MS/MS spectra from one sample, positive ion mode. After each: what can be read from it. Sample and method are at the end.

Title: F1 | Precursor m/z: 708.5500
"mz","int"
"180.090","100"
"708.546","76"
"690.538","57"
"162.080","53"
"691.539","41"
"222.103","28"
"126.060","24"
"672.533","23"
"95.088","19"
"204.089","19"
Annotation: Best ion formula, uncertain: C41H74NO8+. This scan alone may not settle the call. Some main peaks are unassigned, so the spectrum may be mixed. Eluted at 208 s.

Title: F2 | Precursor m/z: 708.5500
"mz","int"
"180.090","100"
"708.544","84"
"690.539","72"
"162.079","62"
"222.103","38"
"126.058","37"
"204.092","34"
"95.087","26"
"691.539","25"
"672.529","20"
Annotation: Best ion formula, uncertain: C41H74NO8+. This scan alone may not settle the call. Eluted at 210 s.

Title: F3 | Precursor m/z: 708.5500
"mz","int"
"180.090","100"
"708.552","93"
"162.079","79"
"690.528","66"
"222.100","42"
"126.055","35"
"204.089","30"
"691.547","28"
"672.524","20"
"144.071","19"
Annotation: Formula: undetermined. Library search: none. Eluted at 210 s.

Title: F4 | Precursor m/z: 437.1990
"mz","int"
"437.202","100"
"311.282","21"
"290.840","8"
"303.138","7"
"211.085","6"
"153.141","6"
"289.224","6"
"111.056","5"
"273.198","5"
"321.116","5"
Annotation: Fragments with one fitting formula: 111.056 C5H7N2O+. Formula: undetermined. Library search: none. Eluted at 211 s.

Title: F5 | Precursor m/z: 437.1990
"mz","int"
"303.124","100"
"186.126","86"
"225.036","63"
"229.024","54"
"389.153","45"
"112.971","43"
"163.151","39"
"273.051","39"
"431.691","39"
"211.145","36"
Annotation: Formula: undetermined. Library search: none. Eluted at 211 s.

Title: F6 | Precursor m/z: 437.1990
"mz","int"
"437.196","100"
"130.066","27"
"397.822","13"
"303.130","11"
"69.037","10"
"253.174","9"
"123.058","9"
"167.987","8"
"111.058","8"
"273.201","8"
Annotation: Fragments with one fitting formula: 130.066 C9H8N+. Formula: undetermined. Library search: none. Eluted at 212 s.

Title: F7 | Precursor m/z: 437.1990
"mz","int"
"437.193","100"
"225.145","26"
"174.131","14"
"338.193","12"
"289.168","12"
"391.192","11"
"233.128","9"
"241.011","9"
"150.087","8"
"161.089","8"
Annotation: Neutral losses: CH2O2 to 391.192. Formula: undetermined. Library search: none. Eluted at 218 s.

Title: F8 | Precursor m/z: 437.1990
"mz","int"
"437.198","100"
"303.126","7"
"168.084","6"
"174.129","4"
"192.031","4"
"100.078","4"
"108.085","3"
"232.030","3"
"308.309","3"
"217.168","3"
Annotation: Fragments with one fitting formula: 174.129 C12H16N+. Formula: undetermined. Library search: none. Eluted at 220 s.

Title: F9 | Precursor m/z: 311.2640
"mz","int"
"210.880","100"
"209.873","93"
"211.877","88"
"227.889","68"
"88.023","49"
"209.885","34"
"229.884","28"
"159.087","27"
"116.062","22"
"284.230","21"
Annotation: Formula: undetermined. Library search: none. Eluted at 221 s.

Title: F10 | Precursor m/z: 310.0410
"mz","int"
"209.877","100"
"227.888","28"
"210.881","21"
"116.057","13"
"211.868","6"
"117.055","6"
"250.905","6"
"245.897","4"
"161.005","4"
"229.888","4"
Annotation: Reads as inorganic or metal-containing ion. Estimated probability 0.80. Eluted at 223 s.

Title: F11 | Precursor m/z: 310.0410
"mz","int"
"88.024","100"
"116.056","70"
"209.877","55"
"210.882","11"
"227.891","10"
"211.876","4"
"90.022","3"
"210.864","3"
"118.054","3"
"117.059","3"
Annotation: Reads as inorganic or metal-containing ion. This scan alone may not settle the call. Estimated probability 0.78. Eluted at 224 s.

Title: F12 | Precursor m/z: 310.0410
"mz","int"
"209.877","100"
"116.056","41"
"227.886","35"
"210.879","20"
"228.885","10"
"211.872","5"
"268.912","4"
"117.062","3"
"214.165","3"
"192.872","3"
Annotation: Reads as inorganic or metal-containing ion. Estimated probability 0.80. Eluted at 225 s.

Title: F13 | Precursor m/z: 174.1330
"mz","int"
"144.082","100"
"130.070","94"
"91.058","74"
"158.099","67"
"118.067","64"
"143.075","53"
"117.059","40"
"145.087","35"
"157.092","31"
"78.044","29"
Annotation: Formula: undetermined. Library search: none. Eluted at 225 s.

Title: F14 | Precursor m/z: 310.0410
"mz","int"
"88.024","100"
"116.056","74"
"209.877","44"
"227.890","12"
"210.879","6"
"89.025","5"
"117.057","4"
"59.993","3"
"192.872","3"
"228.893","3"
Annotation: Reads as inorganic or metal-containing ion. This scan alone may not settle the call. Estimated probability 0.78. Eluted at 225 s.

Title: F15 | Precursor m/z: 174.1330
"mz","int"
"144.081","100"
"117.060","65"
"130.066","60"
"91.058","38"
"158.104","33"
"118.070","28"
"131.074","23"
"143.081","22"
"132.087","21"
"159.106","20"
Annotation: Neutral losses: C4H8 to 118.070. Formula: undetermined. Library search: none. Eluted at 226 s.

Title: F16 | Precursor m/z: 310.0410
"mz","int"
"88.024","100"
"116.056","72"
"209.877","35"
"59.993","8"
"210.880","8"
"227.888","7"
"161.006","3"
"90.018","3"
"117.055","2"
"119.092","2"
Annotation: Reads as inorganic or metal-containing ion. This scan alone may not settle the call. Estimated probability 0.78. Eluted at 227 s.

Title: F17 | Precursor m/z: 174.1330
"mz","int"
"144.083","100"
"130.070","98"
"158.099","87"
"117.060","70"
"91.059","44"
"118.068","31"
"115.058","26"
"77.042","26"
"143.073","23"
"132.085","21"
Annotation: Neutral losses: C3H6 to 132.085, C3H9N to 115.058. Formula: undetermined. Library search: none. Eluted at 228 s.

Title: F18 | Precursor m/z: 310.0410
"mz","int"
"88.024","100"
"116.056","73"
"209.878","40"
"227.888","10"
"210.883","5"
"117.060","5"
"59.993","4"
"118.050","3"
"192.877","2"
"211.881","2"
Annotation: Reads as inorganic or metal-containing ion. This scan alone may not settle the call. Estimated probability 0.78. Eluted at 228 s.

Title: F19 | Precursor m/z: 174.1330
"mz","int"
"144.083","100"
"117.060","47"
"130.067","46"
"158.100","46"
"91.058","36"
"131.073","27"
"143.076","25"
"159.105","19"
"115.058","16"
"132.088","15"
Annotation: Neutral losses: C3H9N to 115.058. Formula: undetermined. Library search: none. Eluted at 228 s.

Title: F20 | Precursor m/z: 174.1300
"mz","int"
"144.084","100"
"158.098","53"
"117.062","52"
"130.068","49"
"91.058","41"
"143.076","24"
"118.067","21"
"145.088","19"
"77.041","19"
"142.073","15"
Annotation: Best ion formula, uncertain: C12H16N+. This scan alone may not settle the call. Some main peaks are unassigned, so the spectrum may be mixed. Eluted at 229 s.

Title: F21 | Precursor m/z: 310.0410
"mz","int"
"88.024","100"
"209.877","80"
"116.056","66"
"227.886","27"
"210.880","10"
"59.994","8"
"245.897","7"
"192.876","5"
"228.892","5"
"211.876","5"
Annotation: Reads as inorganic or metal-containing ion. This scan alone may not settle the call. Estimated probability 0.78. Eluted at 229 s.

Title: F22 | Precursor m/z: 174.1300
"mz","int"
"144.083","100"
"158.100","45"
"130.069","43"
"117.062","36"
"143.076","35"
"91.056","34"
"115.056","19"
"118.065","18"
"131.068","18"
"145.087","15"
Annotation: Best ion formula, uncertain: C12H16N+. This scan alone may not settle the call. Some main peaks are unassigned, so the spectrum may be mixed. Eluted at 229 s.

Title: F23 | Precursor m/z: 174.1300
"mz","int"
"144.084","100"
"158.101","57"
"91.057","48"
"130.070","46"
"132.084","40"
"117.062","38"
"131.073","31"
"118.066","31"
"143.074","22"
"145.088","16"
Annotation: Best ion formula, uncertain: C12H16N+. This scan alone may not settle the call. Some main peaks are unassigned, so the spectrum may be mixed. Eluted at 230 s.

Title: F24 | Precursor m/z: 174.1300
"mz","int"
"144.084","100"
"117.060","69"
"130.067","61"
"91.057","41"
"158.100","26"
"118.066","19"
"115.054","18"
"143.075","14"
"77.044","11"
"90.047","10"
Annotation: Best ion formula, uncertain: C12H16N+. This scan alone may not settle the call. Some main peaks are unassigned, so the spectrum may be mixed. Eluted at 231 s.

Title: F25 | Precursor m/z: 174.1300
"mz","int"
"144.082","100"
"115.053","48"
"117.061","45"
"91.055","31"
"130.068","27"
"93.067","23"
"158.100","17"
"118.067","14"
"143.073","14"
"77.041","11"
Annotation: Best ion formula, uncertain: C12H16N+. This scan alone may not settle the call. Eluted at 232 s.

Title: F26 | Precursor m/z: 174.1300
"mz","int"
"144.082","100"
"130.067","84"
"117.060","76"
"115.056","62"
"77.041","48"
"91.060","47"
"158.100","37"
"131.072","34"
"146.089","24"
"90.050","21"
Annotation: Best ion formula, uncertain: C12H16N+. This scan alone may not settle the call. Some main peaks are unassigned, so the spectrum may be mixed. Eluted at 232 s.

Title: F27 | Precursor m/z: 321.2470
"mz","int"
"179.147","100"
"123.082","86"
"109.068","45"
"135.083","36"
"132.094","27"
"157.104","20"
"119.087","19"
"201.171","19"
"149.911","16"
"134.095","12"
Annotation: Fragments with one fitting formula: 119.087 C9H11+. Formula: undetermined. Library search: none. Eluted at 234 s.

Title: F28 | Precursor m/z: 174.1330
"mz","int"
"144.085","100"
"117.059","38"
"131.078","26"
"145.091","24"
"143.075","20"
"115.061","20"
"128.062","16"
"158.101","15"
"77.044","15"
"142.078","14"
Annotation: Formula: undetermined. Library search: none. Eluted at 234 s.

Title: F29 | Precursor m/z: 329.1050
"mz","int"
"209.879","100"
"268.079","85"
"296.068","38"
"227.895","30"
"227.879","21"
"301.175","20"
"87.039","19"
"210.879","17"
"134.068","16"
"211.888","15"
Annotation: Best ion formula, uncertain: C18H17O6+. Some main peaks are unassigned, so the spectrum may be mixed. Eluted at 236 s.

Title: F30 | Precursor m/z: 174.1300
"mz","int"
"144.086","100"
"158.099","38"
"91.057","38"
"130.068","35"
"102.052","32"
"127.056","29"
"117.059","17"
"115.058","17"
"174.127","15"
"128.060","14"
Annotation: Best ion formula, uncertain: C12H16N+. This scan alone may not settle the call. Some main peaks are unassigned, so the spectrum may be mixed. Eluted at 237 s.

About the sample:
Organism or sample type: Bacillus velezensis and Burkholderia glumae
Mass spectrometer: Xevo G2 Q-Tof
Study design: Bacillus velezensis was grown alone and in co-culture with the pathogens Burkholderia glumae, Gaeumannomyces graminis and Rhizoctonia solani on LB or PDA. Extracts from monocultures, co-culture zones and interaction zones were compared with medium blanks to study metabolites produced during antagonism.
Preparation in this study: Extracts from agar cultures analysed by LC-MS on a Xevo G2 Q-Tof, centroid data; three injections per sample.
Treatment: co-culture with B. glumae
Setting: co-culture zone, pathogen side
Data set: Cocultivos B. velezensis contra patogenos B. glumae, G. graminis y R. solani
Keywords: coculture
Accession: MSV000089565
